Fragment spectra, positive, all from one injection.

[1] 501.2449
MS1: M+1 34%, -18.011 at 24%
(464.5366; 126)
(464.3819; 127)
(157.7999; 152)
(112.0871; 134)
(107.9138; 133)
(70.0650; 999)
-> Ion C24H33N6O6+, likely [M+H]+ of C24H32N6O6; structure open. Class: Polypeptides. This scan alone may not settle the call. tR 711 s. Collision energy 50.
Peaks: 70.0650 C4H8N+ | 112.0871 C5H10N3+
Chance of each structure for C24H32N6O6 [M+H]+: Arg-Tyr-Tyr, NC(N)=NCCCC(N)C(=O)NC(Cc1ccc(O)cc1)C(=O)NC(Cc1ccc(O)cc1)C(=O)O 0.44 | something else 0.56

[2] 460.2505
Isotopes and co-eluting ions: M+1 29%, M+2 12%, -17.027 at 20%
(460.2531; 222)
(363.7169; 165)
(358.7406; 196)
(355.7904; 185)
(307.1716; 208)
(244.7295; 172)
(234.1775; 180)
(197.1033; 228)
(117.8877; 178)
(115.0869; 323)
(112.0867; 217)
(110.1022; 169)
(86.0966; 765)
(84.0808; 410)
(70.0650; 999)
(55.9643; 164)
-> Ion C18H34N7O7+, likely [M+H]+ of C18H33N7O7; structure open. tR 711 s. Collision energy 50.
Peaks: 70.0650 C4H8N+ | 84.0808 C5H10N+ | 86.0966 C5H12N+ | 112.0867 C5H10N3+ | 115.0869 C5H11N2O+ | 197.1033 C8H13N4O2+ | 307.1716 C10H23N6O5+ | 460.2531 C18H34N7O7+ (precursor)

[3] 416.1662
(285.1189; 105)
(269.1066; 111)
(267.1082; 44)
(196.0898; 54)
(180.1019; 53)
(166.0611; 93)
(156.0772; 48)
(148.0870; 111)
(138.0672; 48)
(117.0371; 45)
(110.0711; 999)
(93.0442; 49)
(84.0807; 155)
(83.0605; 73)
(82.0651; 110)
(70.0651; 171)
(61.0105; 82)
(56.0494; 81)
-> Low-mass fragments fit 148.0870 C8H10N3+, 110.0711 C5H8N3+, 84.0807 C5H10N+, 83.0605 C4H7N2+, 82.0651 C5H8N+, 70.0651 C4H8N+, 56.0494 C3H6N+. Ranked ion formulas (unconfirmed): C18H30N3O4S2+, score 0.10. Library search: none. The spectrum may be mixed. tR 711 s. Collision energy 50.

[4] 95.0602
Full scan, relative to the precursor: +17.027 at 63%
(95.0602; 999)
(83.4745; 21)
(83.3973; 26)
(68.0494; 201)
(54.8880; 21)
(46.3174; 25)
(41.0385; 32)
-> Ion C5H7N2+, likely [M+H]+ of C5H6N2; structure open. This scan alone may not settle the call. tR 711 s. Collision energy 50.
Peaks: 41.0385 C3H5+ (C2H2N2 lost) | 68.0494 C4H6N+ (HCN lost) | 95.0602 C5H7N2+ (precursor)
Chance of each structure for C5H6N2 [M+H]+: 1-Vinylimidazole, C=Cn1ccnc1 0.19 | 3-Pyridinamine, Nc1cccnc1 0.04 | something else 0.77

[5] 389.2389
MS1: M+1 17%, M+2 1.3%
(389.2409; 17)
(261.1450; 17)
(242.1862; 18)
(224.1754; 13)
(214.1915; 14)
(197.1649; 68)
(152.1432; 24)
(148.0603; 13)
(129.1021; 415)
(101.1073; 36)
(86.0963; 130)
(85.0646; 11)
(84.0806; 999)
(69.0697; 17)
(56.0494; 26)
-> [M+H]+ of C17H32N4O6; a weak lead is Lys-Ile-Glu, CCC(C)C(NC(=O)C(N)CCCCN)C(=O)NC(CCC(=O)O)C(=O)O or something close to it. Class: Polypeptides. tR 712 s. Collision energy 50.
Peaks: 84.0806 C5H10N+ | 86.0963 C5H12N+ | 129.1021 C6H13N2O+ | 197.1649 C11H21N2O+ | 389.2409 C17H33N4O6+ (precursor)
Chance of each structure for C17H32N4O6 [M+H]+: Lys-Ile-Glu, CCC(C)C(NC(=O)C(N)CCCCN)C(=O)NC(CCC(=O)O)C(=O)O 0.30 | Lys-Leu-Glu, CC(C)CC(NC(=O)C(N)CCCCN)C(=O)NC(CCC(=O)O)C(=O)O 0.11 | something else 0.59

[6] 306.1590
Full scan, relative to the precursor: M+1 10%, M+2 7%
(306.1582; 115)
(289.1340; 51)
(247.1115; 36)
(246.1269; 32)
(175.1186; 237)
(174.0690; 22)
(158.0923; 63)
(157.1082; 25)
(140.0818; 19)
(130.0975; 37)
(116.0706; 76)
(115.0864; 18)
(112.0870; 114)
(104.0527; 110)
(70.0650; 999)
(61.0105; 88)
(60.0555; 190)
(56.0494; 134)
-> [M+H]+ of C11H23N5O3S; a weak lead is methionylarginine, CSCCC(N)C(=O)NC(CCCNC(=N)N)C(=O)O or something close to it. Class: Carboxylic acids and derivatives. tR 712 s. Collision energy 50.
Peaks: 56.0494 C3H6N+ | 61.0105 C2H5S+ | 70.0650 C4H8N+ | 104.0527 C4H10NS+ | 112.0870 C5H10N3+ | 116.0706 C5H10NO2+ | 158.0923 C6H12N3O2+ | 175.1186 C6H15N4O2+ | 306.1582 C11H24N5O3S+ (precursor)
Chance of each structure for C11H23N5O3S [M+H]+: methionylarginine, CSCCC(N)C(=O)NC(CCCNC(=N)N)C(=O)O 0.20 | Arginylmethionine, CSCCC(NC(=O)C(N)CCCNC(=N)N)C(=O)O 0.10 | something else 0.70

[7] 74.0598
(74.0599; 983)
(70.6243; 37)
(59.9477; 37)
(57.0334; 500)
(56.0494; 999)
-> Ion formula C3H8NO+; adduct and structure open. Possibly formed in the source. The spectrum may be mixed. tR 712 s. Collision energy 50.
Peaks: 56.0494 C3H6N+ (H2O lost) | 57.0334 C3H5O+ (NH3 lost) | 74.0599 C3H8NO+ (precursor)

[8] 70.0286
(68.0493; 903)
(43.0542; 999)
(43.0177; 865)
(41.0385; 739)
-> Ion formula C3H4NO+; adduct and structure open. The spectrum may be mixed. tR 712 s. Collision energy 50.

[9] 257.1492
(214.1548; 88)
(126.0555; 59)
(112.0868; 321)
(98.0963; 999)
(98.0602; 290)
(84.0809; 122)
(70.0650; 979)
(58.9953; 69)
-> Ion C12H21N2O4+, likely [M+H]+ of C12H20N2O4; structure open. Class: Carboxylic acids and derivatives. The spectrum may be mixed. tR 712 s. Collision energy 50.
Peaks: 70.0650 C4H8N+ | 84.0809 C5H10N+ | 98.0602 C5H8NO+ | 98.0963 C6H12N+ | 126.0555 C6H8NO2+
Chance of each structure for C12H20N2O4 [M+H]+: CCC(C)C(NC(=O)C1CCCN1C=O)C(=O)O (in silico) 0.08 | CC(C)CC(NC(=O)C1CCCN1C=O)C(=O)O (in silico) 0.07 | something else 0.85

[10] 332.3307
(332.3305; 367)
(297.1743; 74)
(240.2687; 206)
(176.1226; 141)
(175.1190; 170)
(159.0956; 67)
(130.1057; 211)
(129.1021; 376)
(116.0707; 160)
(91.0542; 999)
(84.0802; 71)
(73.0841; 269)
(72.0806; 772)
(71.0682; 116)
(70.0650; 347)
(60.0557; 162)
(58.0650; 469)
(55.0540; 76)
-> Likely Benzyl-dimethyl-tetradecylammonium, CCCCCCCCCCCCCC[N+](C)(C)Cc1ccccc1 or a close isomer (C23H42N, [M]+). Class: Benzene and substituted derivatives. The spectrum may be mixed. tR 712 s. Collision energy 50.
Peaks: 55.0540 C4H7+ | 58.0650 C3H8N+ | 70.0650 C4H8N+ | 72.0806 C4H10N+ | 84.0802 C5H10N+ | 91.0542 C7H7+ | 240.2687 C16H34N+ (C7H8 lost) | 332.3305 C23H42N+ (precursor)
Chance of each structure for C23H42N [M]+: Benzyl-dimethyl-tetradecylammonium, CCCCCCCCCCCCCC[N+](C)(C)Cc1ccccc1 0.75 | something else 0.25

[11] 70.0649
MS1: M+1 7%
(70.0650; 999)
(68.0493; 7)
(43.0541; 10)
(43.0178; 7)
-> Ion formula C4H8N+; adduct and structure open. tR 712 s. Collision energy 50.

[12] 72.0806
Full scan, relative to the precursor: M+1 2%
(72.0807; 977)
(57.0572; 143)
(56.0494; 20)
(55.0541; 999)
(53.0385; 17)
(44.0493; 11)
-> Ion formula C4H10N+; adduct and structure open. tR 713 s. Collision energy 50.
Peaks: 55.0541 C4H7+ (NH3 lost) | 72.0807 C4H10N+ (precursor)

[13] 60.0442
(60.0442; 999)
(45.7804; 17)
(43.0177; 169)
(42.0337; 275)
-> Ion C2H6NO+, likely [M+H]+ of C2H5NO; structure open. tR 713 s. Collision energy 50.
Peaks: 42.0337 C2H4N+ (H2O lost) | 43.0177 C2H3O+ (NH3 lost) | 60.0442 C2H6NO+ (precursor)
Chance of each structure for C2H5NO [M+H]+: Acetamide, CC(N)=O 0.26 | Aminoacetaldehyde, NCC=O 0.05 | something else 0.69

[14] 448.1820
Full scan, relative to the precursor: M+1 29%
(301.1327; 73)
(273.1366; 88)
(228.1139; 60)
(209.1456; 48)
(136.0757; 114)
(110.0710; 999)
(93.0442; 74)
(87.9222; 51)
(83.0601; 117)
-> [M+H]+ of C20H25N5O7; a weak lead is NC(Cc1cnc[nH]1)C(=O)NC(Cc1ccc(O)cc1)C(=O)NC(CCC(=O)O)C(=O)O or something close to it. Class: Polypeptides. tR 713 s. Collision energy 50.
Peaks: 83.0601 C4H7N2+ | 93.0442 C5H5N2+ | 110.0710 C5H8N3+ | 136.0757 C8H10NO+
Chance of each structure for C20H25N5O7 [M+H]+: NC(Cc1cnc[nH]1)C(=O)NC(Cc1ccc(O)cc1)C(=O)NC(CCC(=O)O)C(=O)O 0.68 | something else 0.32

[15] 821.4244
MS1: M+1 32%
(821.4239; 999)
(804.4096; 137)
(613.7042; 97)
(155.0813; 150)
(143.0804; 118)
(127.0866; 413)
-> Low-mass fragments fit 155.0813 C7H11N2O2+, 127.0866 C6H11N2O+. No confident formula. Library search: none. tR 713 s. Collision energy 50.

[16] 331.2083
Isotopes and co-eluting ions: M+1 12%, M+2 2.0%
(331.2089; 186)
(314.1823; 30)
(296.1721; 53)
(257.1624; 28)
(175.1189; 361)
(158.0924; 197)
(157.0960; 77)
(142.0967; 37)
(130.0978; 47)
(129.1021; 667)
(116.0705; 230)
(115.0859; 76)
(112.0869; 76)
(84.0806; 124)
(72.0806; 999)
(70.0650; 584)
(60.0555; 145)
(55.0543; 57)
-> [M+H]+ of C13H26N6O4; a weak lead is glycylvalylarginine, CC(C)C(NC(=O)CN)C(=O)NC(CCCN=C(N)N)C(=O)O or something close to it. Class: Polypeptides. tR 713 s. Collision energy 50.
Peaks: 55.0543 C4H7+ | 70.0650 C4H8N+ | 72.0806 C4H10N+ | 84.0806 C5H10N+ | 112.0869 C5H10N3+ | 115.0859 C5H11N2O+ | 116.0705 C5H10NO2+ | 129.1021 C6H13N2O+ | 130.0978 C5H12N3O+ | 158.0924 C6H12N3O2+ | 175.1189 C6H15N4O2+ | 296.1721 C13H22N5O3+ (H2O + NH3 lost) | 331.2089 C13H27N6O4+ (precursor)
Chance of each structure for C13H26N6O4 [M+H]+: glycylvalylarginine, CC(C)C(NC(=O)CN)C(=O)NC(CCCN=C(N)N)C(=O)O 0.52 | something else 0.48

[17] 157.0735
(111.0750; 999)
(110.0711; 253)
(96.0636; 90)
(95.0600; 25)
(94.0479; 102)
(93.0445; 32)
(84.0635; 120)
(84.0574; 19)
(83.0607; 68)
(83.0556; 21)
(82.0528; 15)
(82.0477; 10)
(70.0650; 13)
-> Low-mass fragments fit 110.0711 C5H8N3+, 83.0607 C4H7N2+. No confident formula. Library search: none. The spectrum may be mixed. tR 714 s. Collision energy 50.

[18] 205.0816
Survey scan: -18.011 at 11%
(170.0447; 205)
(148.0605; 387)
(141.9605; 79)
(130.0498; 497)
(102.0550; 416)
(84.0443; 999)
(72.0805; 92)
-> [M+H]+ of C7H12N2O5; a weak lead is glycyl-glutamate, NCC(=O)NC(CCC(=O)O)C(=O)O or something close to it. Class: Carboxylic acids and derivatives. tR 714 s. Collision energy 50.
Peaks: 72.0805 C4H10N+ | 84.0443 C4H6NO+ | 102.0550 C4H8NO2+ | 130.0498 C5H8NO3+ (C2H5NO2 lost) | 148.0605 C5H10NO4+ (C2H3NO lost) | 170.0447 C7H8NO4+ (H2O + NH3 lost)
Chance of each structure for C7H12N2O5 [M+H]+: glycyl-glutamate, NCC(=O)NC(CCC(=O)O)C(=O)O 0.69 | something else 0.31

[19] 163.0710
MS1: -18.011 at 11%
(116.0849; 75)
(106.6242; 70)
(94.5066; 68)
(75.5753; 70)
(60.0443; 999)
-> Ion C5H11N2O4+, likely [M+H]+ of C5H10N2O4; structure open. Class: Carboxylic acids and derivatives. tR 714 s. Collision energy 50.
Peaks: 60.0443 C2H6NO+
Chance of each structure for C5H10N2O4 [M+H]+: Serylglycine, NC(CO)C(=O)NCC(=O)O 0.34 | Glycyl-serine, NCC(=O)NC(CO)C(=O)O 0.03 | something else 0.63

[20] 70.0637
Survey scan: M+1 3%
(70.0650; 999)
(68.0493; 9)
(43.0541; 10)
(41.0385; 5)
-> Best ion formula, uncertain: C4H8N+. tR 714 s. Collision energy 50.
Peaks: 41.0385 C3H5+ (CH3N lost) | 43.0541 C3H7+ (HCN lost) | 70.0650 C4H8N+ (precursor)

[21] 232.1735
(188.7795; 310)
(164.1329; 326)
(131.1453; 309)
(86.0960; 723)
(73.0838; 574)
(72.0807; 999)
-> Ion C11H23N2O3+, likely [M+H]+ of C11H22N2O3; structure open. Class: Carboxylic acids and derivatives. The selected precursor is its M+1 isotope peak. tR 714 s. Collision energy 50.

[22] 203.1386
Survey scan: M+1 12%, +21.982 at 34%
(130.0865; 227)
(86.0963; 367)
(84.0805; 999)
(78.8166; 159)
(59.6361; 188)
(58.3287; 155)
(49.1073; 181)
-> Ion formula C9H19N2O3+; adduct and structure open. Class: Carboxylic acids and derivatives. tR 715 s. Collision energy 50.
Peaks: 84.0805 C5H10N+ | 86.0963 C5H12N+ | 130.0865 C6H12NO2+ (C3H7NO lost)
Chance of each structure for C9H18N2O3 [M+H]+: N6-Propionyl-lysine, CCC(=O)NCCCCC(N)C(=O)O 0.10 | N(6)-acetonyllysine, CC(=O)CNCCCCC(N)C(=O)O 0.04 | something else 0.86

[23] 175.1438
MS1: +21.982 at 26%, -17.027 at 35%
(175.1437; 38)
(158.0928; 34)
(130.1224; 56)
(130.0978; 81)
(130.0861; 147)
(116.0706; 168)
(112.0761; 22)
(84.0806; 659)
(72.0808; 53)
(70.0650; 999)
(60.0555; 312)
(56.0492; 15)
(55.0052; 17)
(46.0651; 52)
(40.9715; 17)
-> Ion formula C8H19N2O2+; adduct and structure open. Class: Carboxylic acids and derivatives. This scan alone may not settle the call. tR 715 s. Collision energy 50.
Peaks: 46.0651 C2H8N+ | 70.0650 C4H8N+ | 72.0808 C4H10N+ | 84.0806 C5H10N+ (C3H9NO2 lost) | 116.0706 C5H10NO2+ (C3H9N lost) | 130.0861 C6H12NO2+ (C2H7N lost) | 130.1224 C7H16NO+ (CH3NO lost) | 175.1437 C8H19N2O2+ (precursor)

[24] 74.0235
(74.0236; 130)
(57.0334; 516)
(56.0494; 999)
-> Best ion formula, uncertain: C2H4NO2+. Possibly formed in the source. Some main peaks are unassigned, so the spectrum may be mixed. The spectrum may be mixed. tR 715 s. Collision energy 50.

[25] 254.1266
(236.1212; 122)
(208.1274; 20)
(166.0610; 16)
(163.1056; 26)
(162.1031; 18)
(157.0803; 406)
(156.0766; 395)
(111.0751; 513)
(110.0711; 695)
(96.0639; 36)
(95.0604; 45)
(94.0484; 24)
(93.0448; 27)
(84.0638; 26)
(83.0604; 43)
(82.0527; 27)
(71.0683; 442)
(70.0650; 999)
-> Low-mass fragments fit 110.0711 C5H8N3+, 70.0650 C4H8N+. No confident formula. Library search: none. The spectrum may be mixed. tR 715 s. Collision energy 50.

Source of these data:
Species: Escherichia coli
Instrument: Thermo Orbitrap Exploris 240
Run details: material: culture supernatant; strain: clinical isolate; dose: 4x MIC; time: 0 h
Study: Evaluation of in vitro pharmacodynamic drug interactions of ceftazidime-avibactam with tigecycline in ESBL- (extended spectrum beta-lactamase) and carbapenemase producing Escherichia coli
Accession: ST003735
